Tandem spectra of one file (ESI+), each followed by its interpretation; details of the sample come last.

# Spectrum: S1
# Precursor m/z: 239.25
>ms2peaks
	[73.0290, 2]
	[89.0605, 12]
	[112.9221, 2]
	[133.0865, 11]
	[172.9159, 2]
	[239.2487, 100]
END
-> No confident formula. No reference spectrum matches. Observed at 3.0 min.

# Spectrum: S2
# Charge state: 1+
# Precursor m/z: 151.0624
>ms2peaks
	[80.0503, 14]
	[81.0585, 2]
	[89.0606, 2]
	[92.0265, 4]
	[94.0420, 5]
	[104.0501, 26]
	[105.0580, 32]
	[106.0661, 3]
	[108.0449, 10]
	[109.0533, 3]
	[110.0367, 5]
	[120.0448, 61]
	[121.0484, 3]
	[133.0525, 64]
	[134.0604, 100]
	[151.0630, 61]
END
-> Small ions: 108.0449 C6H6NO+, 104.0501 C7H6N+, 80.0503 C5H6N+. No confident formula. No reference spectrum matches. Observed at 3.0 min.

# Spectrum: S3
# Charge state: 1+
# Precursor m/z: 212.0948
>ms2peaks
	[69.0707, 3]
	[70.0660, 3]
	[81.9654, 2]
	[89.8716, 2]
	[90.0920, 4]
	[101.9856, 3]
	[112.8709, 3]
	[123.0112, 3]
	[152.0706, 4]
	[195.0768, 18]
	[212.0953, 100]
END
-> Small ions: 90.0920 C4H12NO+, 70.0660 C4H8N+, 69.0707 C5H9+. No confident formula. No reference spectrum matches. Observed at 3.0 min.

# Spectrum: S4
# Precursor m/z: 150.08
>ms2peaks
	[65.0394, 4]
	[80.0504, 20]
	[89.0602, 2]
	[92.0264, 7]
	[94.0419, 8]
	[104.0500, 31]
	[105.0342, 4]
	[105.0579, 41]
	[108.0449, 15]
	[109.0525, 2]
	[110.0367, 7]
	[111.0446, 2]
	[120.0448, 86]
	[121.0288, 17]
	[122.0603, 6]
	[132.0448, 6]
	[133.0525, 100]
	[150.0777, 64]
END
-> Small ions: 104.0500 C7H6N+, 80.0504 C5H6N+. No confident formula. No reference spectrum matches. Observed at 3.0 min.

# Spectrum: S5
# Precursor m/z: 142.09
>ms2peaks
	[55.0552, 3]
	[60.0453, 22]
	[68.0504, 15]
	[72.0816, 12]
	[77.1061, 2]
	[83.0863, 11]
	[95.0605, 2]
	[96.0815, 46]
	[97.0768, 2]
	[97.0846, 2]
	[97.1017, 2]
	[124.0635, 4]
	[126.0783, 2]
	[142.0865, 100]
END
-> No confident formula. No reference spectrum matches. Observed at 3.1 min.

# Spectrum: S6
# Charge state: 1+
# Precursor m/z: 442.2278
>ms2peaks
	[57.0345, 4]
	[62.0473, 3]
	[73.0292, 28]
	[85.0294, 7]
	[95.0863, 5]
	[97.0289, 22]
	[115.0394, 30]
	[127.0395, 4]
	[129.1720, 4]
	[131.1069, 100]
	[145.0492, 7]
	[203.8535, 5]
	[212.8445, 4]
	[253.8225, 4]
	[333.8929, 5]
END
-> Small ions: 115.0394 C5H7O3+, 97.0289 C5H5O2+, 85.0294 C4H5O2+, 73.0292 C3H5O2+. No confident formula. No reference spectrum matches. Observed at 3.1 min.

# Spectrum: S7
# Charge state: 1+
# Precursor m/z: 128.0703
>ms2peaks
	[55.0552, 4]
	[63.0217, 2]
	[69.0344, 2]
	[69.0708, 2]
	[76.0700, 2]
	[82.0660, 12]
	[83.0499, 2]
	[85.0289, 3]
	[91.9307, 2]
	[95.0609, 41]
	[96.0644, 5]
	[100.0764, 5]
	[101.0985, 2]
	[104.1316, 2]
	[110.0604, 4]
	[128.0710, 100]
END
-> Small ions: 100.0764 C5H10NO+, 85.0289 C4H5O2+, 82.0660 C5H8N+, 69.0708 C5H9+, 55.0552 C4H7+. No confident formula. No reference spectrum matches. Observed at 3.1 min.

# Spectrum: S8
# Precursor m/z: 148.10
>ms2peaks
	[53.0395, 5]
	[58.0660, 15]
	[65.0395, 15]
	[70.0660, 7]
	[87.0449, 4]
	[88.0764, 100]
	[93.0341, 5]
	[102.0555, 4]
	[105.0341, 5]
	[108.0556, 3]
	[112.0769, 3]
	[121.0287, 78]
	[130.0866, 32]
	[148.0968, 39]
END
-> No confident formula. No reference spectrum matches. Observed at 3.1 min.

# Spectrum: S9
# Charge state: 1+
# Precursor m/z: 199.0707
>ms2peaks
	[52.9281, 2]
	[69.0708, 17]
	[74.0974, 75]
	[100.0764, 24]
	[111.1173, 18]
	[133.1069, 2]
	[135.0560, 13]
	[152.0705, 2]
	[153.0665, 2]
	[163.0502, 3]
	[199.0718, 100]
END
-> Small ions: 100.0764 C5H10NO+, 74.0974 C4H12N+, 69.0708 C5H9+. No confident formula. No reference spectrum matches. Observed at 3.1 min.

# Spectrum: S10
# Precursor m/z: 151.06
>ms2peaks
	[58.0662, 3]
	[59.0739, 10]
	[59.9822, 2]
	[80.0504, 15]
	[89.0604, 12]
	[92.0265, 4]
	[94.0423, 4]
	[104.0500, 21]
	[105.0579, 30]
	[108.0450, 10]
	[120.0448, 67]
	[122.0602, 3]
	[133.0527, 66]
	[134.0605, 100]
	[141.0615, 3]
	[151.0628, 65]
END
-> Small ions: 89.0604 C4H9O2+. No confident formula. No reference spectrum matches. Observed at 3.1 min.

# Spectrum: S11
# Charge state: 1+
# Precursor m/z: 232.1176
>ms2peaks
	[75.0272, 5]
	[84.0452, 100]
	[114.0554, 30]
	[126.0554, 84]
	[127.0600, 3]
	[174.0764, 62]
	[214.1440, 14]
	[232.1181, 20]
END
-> Small ions: 114.0554 C5H8NO2+, 84.0452 C4H6NO+. No confident formula. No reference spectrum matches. Observed at 3.2 min.

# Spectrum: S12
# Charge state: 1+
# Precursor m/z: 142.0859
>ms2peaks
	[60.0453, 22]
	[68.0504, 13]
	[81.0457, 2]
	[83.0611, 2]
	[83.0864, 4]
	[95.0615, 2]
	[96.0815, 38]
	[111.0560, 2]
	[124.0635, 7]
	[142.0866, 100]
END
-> Small ions: 111.0560 C5H7N2O+, 96.0815 C6H10N+, 83.0864 C6H11+, 83.0611 C4H7N2+, 68.0504 C4H6N+, 60.0453 C2H6NO+. No confident formula. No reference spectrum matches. Observed at 3.2 min.

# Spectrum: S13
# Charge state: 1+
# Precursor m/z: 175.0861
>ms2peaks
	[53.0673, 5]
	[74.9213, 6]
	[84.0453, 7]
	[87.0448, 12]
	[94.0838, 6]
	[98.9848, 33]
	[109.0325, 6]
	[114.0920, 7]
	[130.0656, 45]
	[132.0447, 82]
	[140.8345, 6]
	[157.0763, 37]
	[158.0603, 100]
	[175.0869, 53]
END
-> Small ions: 157.0763 C10H9N2+, 130.0656 C9H8N+, 114.0920 C6H12NO+, 84.0453 C4H6NO+. No confident formula. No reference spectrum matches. Observed at 3.3 min.

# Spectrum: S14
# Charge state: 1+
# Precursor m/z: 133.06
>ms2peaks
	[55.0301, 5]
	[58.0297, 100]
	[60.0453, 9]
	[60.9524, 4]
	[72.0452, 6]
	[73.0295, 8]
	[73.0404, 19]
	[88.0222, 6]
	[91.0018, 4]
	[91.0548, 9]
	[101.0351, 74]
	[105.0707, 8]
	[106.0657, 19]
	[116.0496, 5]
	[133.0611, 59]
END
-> Small ions: 73.0404 C2H5N2O+, 73.0295 C3H5O2+, 72.0452 C3H6NO+, 60.0453 C2H6NO+, 58.0297 C2H4NO+. No confident formula. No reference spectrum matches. Observed at 3.3 min.

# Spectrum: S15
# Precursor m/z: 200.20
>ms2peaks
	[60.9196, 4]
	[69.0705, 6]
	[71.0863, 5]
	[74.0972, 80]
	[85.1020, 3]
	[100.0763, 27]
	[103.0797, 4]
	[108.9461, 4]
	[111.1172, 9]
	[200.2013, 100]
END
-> Small ions: 111.1172 C8H15+, 100.0763 C5H10NO+, 74.0972 C4H12N+, 71.0863 C5H11+, 69.0705 C5H9+. No confident formula. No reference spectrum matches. Observed at 3.3 min.

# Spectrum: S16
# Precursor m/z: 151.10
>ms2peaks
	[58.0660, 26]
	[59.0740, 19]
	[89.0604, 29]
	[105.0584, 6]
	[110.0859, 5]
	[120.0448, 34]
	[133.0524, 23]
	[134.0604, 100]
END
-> Small ions: 58.0660 C3H8N+. No confident formula. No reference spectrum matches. Observed at 3.3 min.

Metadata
Species: Microbacterium_sp
Acquired on: Q Exactive
Preparation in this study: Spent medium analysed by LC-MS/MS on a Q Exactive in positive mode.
Run details: treatment: bacterial isolate incubation in plant exudates; material: spent medium; strain: URHA0036; method: Q Exactive, positive mode, LC-MS/MS
Dataset: Avena isolates exudates uptake
